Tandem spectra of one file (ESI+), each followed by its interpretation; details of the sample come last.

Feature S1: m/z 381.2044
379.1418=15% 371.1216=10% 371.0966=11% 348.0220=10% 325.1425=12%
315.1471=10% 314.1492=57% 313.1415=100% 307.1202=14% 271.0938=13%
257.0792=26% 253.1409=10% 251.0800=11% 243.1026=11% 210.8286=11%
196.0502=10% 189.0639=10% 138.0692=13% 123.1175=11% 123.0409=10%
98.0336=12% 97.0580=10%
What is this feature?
Tentative composition C22H30NaO4+. (p = 0.54). RT = 628 s.
Peaks: 123.0409 C5H8NaO2+; 123.1175 C9H15+; 243.1026 C15H15O3+ (loss of C7H15NaO); 253.1409 C12H22NaO4+ (loss of C10H8); 257.0792 C13H14NaO4+ (loss of C9H16); 271.0938 C14H16NaO4+ (loss of C8H14); 313.1415 C17H22NaO4+ (loss of C5H8); 314.1492 C17H23NaO4+•; 325.1425 C18H22NaO4+ (loss of C4H8)

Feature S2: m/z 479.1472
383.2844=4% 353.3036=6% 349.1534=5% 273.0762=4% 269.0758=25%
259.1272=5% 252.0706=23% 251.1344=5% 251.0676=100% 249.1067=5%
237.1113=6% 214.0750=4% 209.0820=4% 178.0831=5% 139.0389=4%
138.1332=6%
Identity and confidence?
The ion is C28H24NaO6+. This scan alone may not settle the call. (p = 0.97). RT = 623 s.
Peaks: 139.0389 C7H7O3+; 237.1113 C13H17O4+; 251.0676 C14H12NaO3+; 273.0762 C15H13O5+

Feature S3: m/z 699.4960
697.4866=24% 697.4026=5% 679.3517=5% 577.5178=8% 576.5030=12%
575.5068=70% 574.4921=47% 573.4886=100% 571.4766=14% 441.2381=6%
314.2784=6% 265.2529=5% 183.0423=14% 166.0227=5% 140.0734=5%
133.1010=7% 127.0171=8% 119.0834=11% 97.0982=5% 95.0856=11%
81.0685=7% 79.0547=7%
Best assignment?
Likely CCC=CCC=CCC=CCCCCCCCC(=O)OC(COC(=O)CCCCCCCCCCCCCCC)COP(=O)(O)OCC or a close isomer (C39H71O8P, [M+H]+). Likely class: Glycerophospholipids. (p = 0.74). RT = 629 s.
Ranked candidates for C39H71O8P [M+H]+: CCC=CCC=CCC=CCCCCCCCC(=O)OC(COC(=O)CCCCCCCCCCCCCCC)COP(=O)(O)OCC, p=13%; CCCC=CCC=CCCCCCCCC(=O)OC(COC(=O)CCCCCCCC=CCCCCCCCC)COP(=O)(O)OCC, p=11%; CCCCC=CCC=CCCCCCCCC(=O)OC(COC(=O)CCCCCCCC=CCCCCCCC)COP(=O)(O)OCC, p=10%; CCCC=CCCCCCCCC(=O)OCC(COP(=O)(O)OCC)OC(=O)CCCCCCCCCC=CCC=CCCCCCC, p=7%; CCCCCC=CCC=CCCCCCCCC(=O)OC(COC(=O)CCCCCCCC=CCCCCCC)COP(=O)(O)OCC, p=6%; not listed, p=53%
Peaks: 79.0547 C6H7+; 95.0856 C7H11+; 133.1010 C10H13+; 183.0423 C5H12O5P+; 265.2529 C18H33O+; 441.2381 C23H38O6P+; 573.4886 C37H65O4+ (loss of C2H7O4P); 577.5178 C37H69O4+ (loss of C2H3O4P)

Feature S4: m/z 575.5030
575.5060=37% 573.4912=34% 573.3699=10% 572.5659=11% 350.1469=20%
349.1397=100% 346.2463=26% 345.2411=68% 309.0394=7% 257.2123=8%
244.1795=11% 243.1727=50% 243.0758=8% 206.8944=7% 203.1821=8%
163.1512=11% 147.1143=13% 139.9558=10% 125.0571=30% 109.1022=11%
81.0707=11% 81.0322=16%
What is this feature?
Tentative composition C37H67O4+. This spectrum alone may not be enough to confirm it. Some main peaks are unassigned, so the spectrum may be mixed. RT = 645 s

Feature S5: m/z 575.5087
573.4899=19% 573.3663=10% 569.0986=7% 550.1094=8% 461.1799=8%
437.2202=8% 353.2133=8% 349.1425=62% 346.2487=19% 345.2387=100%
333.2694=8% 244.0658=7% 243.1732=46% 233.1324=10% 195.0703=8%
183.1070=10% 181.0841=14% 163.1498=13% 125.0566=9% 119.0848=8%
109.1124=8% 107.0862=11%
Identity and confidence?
Fragments with one fitting formula: 119.0848 C9H11+, 107.0862 C8H11+. RT = 632 s

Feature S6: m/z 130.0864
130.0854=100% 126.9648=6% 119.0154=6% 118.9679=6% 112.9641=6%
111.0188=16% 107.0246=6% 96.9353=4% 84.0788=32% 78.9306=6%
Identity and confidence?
The ion is C6H12NO2+. RT = 649 s

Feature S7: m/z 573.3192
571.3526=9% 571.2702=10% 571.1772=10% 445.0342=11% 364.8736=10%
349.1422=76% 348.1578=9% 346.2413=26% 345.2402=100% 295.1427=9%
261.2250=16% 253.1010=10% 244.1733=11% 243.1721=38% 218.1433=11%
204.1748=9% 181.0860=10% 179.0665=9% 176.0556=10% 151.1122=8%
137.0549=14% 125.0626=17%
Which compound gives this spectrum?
Fragments with one fitting formula: 151.1122 C10H15O+. RT = 634 s

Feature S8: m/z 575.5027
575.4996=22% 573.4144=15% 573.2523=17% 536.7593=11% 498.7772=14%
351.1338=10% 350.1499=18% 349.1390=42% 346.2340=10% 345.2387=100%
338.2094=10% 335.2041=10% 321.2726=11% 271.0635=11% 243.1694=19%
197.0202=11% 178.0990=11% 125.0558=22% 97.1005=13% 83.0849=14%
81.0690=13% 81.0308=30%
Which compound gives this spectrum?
Fragments with one fitting formula: 97.1005 C7H13+, 83.0849 C6H11+, 81.0690 C6H9+. RT = 638 s

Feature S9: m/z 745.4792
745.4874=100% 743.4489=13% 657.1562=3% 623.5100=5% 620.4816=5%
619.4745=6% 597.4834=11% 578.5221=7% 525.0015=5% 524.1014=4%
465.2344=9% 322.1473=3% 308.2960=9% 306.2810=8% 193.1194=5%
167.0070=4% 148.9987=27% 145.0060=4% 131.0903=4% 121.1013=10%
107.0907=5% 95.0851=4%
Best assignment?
Fragments with one fitting formula: 121.1013 C9H13+, 95.0851 C7H11+. RT = 623 s

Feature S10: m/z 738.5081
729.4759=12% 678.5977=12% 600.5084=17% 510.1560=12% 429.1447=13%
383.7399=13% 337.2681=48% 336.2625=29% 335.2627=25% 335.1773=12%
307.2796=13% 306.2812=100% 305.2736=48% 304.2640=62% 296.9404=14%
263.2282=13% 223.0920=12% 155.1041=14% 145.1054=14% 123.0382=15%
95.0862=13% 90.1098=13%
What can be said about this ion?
Tentative composition C41H73NO8P+. This scan alone may not settle the call. RT = 652 s

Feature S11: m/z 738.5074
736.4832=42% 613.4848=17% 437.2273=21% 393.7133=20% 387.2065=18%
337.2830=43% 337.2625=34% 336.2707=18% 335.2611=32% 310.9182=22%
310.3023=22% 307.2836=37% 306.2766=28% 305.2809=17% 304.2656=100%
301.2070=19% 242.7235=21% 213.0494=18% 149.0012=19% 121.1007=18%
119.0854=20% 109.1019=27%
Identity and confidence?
Tentative composition C41H73NO8P+. This scan alone may not settle the call. RT = 651 s

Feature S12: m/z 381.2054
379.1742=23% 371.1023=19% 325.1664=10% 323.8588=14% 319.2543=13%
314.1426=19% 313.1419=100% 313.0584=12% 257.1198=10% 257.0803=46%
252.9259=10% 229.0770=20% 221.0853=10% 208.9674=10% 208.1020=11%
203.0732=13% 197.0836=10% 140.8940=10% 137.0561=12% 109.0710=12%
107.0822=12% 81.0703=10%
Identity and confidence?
Tentative composition C24H29O4+. This scan alone may not settle the call. RT = 633 s

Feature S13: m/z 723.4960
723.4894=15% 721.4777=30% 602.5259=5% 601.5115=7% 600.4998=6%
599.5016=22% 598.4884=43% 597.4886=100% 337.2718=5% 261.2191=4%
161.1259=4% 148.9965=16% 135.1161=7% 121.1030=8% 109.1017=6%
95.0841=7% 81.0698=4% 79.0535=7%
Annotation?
Ion C41H72O8P+, likely [M+H]+ of C41H71O8P; structure open. Likely class: Glycerophospholipids. (p = 0.89). RT = 651 s.
Ranked candidates for C41H71O8P [M+H]+: CCC=CCC=CCC=CCCCCCCCC(=O)OC(COC(=O)CCCCCCCC=CCC=CCCCCC)COP(=O)(O)OCC, p=30%; not listed, p=70%
Peaks: 79.0535 C6H7+; 81.0698 C6H9+; 109.1017 C8H13+; 135.1161 C10H15+; 337.2718 C21H37O3+; 597.4886 C39H65O4+ (loss of C2H7O4P); 599.5016 C39H67O4+ (loss of C2H5O4P); 723.4894 precursor

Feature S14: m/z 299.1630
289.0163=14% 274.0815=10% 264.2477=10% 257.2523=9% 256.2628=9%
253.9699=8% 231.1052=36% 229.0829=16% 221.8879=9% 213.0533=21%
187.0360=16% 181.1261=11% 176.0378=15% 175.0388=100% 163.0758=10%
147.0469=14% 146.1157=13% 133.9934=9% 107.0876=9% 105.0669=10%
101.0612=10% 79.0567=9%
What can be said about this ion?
Tentative composition C19H23O3+. RT = 641 s

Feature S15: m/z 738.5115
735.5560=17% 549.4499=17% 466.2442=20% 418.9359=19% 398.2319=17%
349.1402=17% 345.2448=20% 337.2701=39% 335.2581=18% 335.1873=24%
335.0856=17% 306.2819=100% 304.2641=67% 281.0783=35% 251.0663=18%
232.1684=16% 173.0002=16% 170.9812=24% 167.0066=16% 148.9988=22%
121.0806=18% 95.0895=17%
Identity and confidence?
Tentative composition C41H73NO8P+. This scan alone may not settle the call. RT = 648 s

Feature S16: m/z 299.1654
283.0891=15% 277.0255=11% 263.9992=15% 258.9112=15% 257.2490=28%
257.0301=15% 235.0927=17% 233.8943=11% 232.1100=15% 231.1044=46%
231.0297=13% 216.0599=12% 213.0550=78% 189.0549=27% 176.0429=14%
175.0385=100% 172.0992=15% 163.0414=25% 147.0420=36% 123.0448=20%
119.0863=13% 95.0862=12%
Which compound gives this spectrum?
Ion C19H23O3+, likely [M+H]+ of C19H22O3; structure open. Some main peaks are unassigned, so the spectrum may be mixed. RT = 640 s

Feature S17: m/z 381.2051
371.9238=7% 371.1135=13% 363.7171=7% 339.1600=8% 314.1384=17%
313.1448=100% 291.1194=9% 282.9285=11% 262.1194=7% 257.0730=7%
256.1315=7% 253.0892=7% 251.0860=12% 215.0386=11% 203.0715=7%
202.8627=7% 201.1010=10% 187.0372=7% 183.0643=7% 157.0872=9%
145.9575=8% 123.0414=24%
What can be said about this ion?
Ion C24H29O4+, likely [M+H]+ of C24H28O4; structure open. Likely class: Coumarins and derivatives. This scan alone may not settle the call. (p = 0.80). RT = 634 s.
Ranked candidates for C24H28O4 [M+H]+: Ponfolin, C=CC(C)(C)Oc1c2c(c(C(C)(C)C=C)c3oc(=O)ccc13)OC(C)(C)C=C2, p=34%; Clausarin, C=CC(C)(C)c1cc2c(O)c3c(c(C(C)(C)C=C)c2oc1=O)OC(C)(C)C=C3, p=4%; not listed, p=62%
Peaks: 183.0643 C9H11O4+ (loss of C15H18); 313.1448 C19H21O4+ (loss of C5H8); 339.1600 C21H23O4+ (loss of C3H6)

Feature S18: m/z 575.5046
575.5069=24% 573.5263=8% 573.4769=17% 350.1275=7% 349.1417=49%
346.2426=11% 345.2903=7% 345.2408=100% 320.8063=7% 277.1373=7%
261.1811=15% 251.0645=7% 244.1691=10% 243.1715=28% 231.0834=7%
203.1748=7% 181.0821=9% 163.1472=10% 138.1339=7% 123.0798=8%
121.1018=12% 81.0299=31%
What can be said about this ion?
Fragments with one fitting formula: 163.1472 C12H19+, 121.1018 C9H13+. RT = 639 s

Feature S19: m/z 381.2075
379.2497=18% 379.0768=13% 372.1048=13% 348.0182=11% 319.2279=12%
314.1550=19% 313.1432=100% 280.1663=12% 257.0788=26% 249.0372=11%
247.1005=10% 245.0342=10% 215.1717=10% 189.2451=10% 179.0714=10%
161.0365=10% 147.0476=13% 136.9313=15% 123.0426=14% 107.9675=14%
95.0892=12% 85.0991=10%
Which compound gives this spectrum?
Tentative composition C24H29O4+. This scan alone may not settle the call. Some main peaks are unassigned, so the spectrum may be mixed. RT = 631 s

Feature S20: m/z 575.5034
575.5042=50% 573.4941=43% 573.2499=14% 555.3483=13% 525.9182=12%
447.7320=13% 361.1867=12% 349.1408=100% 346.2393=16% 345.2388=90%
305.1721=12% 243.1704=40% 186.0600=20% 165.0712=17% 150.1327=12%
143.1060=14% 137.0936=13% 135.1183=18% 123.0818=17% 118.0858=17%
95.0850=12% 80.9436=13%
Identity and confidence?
Fragments with one fitting formula: 118.0858 C5H12NO2+, 95.0850 C7H11+. RT = 637 s

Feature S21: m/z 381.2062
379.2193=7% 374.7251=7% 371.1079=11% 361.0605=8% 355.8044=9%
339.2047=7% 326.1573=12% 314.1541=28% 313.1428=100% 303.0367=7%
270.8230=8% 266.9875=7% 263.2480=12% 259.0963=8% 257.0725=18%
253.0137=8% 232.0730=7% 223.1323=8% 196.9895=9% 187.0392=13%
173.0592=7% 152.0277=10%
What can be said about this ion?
Tentative composition C24H29O4+. (p = 0.57). RT = 627 s.
Peaks: 173.0592 C11H9O2+; 187.0392 C11H7O3+ (loss of C13H22O); 223.1323 C13H19O3+ (loss of C11H10O); 259.0963 C15H15O4+ (loss of C9H14); 313.1428 C19H21O4+ (loss of C5H8)

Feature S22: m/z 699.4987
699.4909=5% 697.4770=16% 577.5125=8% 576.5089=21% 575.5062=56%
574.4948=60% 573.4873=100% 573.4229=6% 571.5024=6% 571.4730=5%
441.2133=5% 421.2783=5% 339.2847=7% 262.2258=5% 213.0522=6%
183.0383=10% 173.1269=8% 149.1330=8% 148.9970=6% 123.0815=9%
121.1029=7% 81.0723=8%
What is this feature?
Ion C39H72O8P+, likely [M+H]+ of C39H71O8P; structure open. Likely class: Glycerophospholipids. (p = 0.74). RT = 630 s.
Ranked candidates for C39H71O8P [M+H]+: CCC=CCC=CCC=CCCCCCCCC(=O)OC(COC(=O)CCCCCCCCCCCCCCC)COP(=O)(O)OCC, p=9%; CCCC=CCC=CCCCCCCCC(=O)OC(COC(=O)CCCCCCCC=CCCCCCCCC)COP(=O)(O)OCC, p=8%; CCCCC=CCC=CCCCCCCCC(=O)OC(COC(=O)CCCCCCCC=CCCCCCCC)COP(=O)(O)OCC, p=6%; CCC=CCC=CCC=CCCCCCCCCCC(=O)OC(COC(=O)CCCCCCCCCCCCC)COP(=O)(O)OCC, p=5%; CCCCCC=CCC=CCCCCCCCC(=O)OC(COC(=O)CCCCCCCC=CCCCCCC)COP(=O)(O)OCC, p=4%; not listed, p=68%
Peaks: 149.1330 C11H17+; 213.0522 C6H14O6P+; 571.4730 C37H63O4+ (loss of C2H9O4P); 573.4873 C37H65O4+ (loss of C2H7O4P); 574.4948 C37H66O4+•; 575.5062 C37H67O4+ (loss of C2H5O4P); 699.4909 precursor

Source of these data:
Acquired on: maXis 4G
Study design: Leaf tissue of sweet orange trees from orchards was profiled by untargeted metabolomics. Trees include huanglongbing (greening) affected trees and survivor trees with modest decline.
Method: maXis 4G LC-MS
Run type: blank
Title: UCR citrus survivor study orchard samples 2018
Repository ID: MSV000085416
